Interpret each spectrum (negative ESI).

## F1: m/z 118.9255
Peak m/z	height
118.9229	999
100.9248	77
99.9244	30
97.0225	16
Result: Reads as inorganic or metal-containing ion. A better scan would help confirm this. The spectrum may be mixed. RT = 12.7 min CE 21.5.

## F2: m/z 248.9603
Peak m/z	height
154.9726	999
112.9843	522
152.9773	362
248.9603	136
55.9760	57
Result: Reads as inorganic or metal-containing ion. RT = 12.8 min CE 21.5.

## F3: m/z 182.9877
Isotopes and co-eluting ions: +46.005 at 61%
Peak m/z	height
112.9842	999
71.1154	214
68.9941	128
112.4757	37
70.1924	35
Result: Reads as inorganic or metal-containing ion. A better scan would help confirm this. RT = 12.8 min CE 21.5.

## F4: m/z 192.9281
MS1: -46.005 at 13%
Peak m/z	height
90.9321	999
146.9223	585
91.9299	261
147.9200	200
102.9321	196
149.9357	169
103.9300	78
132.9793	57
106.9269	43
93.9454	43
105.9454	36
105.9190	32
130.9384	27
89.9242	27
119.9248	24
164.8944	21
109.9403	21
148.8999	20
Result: Reads as inorganic or metal-containing ion. RT = 12.8 min CE 21.5.

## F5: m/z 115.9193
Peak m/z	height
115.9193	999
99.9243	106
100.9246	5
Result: Reads as inorganic or metal-containing ion. A better scan would help confirm this. RT = 12.8 min CE 21.5.

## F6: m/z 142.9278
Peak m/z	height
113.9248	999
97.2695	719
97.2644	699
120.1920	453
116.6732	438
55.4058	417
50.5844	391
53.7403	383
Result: Reads as inorganic or metal-containing ion. A better scan would help confirm this. RT = 12.9 min CE 21.5.

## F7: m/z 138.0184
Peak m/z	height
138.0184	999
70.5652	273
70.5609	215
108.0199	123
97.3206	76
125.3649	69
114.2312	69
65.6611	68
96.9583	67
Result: Reads as inorganic or metal-containing ion. A better scan would help confirm this. RT = 12.9 min CE 21.5.

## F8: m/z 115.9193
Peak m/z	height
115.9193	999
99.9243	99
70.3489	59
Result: Reads as inorganic or metal-containing ion. A better scan would help confirm this. RT = 13.0 min CE 21.5.

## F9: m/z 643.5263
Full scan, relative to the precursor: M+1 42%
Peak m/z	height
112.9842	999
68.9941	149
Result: Reads as inorganic or metal-containing ion. RT = 13.0 min CE 21.5.

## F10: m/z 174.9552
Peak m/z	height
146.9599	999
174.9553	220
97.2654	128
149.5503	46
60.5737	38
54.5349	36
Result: Reads as inorganic or metal-containing ion. A better scan would help confirm this. RT = 13.0 min CE 21.5.

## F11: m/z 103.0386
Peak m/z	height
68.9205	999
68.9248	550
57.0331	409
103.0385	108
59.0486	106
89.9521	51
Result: Neutral losses: CO2 to 59.0486, CH2O2 to 57.0331. No confident formula. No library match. RT = 13.1 min CE 21.5.

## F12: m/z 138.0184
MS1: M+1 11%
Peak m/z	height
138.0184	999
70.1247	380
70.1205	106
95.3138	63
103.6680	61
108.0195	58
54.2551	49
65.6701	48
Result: Reads as inorganic or metal-containing ion. A better scan would help confirm this. RT = 13.1 min CE 21.5.

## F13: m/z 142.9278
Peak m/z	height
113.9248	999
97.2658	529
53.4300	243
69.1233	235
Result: Reads as inorganic or metal-containing ion. A better scan would help confirm this. RT = 13.1 min CE 21.5.

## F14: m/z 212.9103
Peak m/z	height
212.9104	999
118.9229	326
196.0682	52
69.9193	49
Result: Reads as inorganic or metal-containing ion. A better scan would help confirm this. RT = 13.1 min CE 21.5.

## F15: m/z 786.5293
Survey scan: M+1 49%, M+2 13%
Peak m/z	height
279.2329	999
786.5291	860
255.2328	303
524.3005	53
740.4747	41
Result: C42H77NO10P-; most likely C42H78NO10P as [M-H]-. No structure assigned. Class: Glycerophospholipids. RT = 13.1 min CE 21.5.
Peak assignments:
  255.2328 C16H31O2-
  279.2329 C18H31O2-
  524.3005 C24H47NO9P-
  786.5291 C42H77NO10P- precursor
Candidates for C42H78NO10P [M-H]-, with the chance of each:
  CCCCCC=CCC=CCCCCCCCC(=O)OC(COC(=O)CCCCCCCCCCCCCCC)COP(=O)(O)OCCNC(C)C(=O)O (0.07)
  CCCCCC=CCC=CCCCCCCCC(=O)OC(COC(=O)CCCCCCCCCCCCCCC)COP(=O)(O)OCCNC(=O)OCC (in silico) (0.04)
  something else (0.89)

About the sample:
Source: Solanum lycopersicum
Acquired on: Thermo Q Exactive Plus Orbitrap
Treatment: control (no waterlogging)
Strain: Moneymaker
Method: C30 reversed phase, negative mode
Extract: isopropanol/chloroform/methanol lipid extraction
Material: roots
Sample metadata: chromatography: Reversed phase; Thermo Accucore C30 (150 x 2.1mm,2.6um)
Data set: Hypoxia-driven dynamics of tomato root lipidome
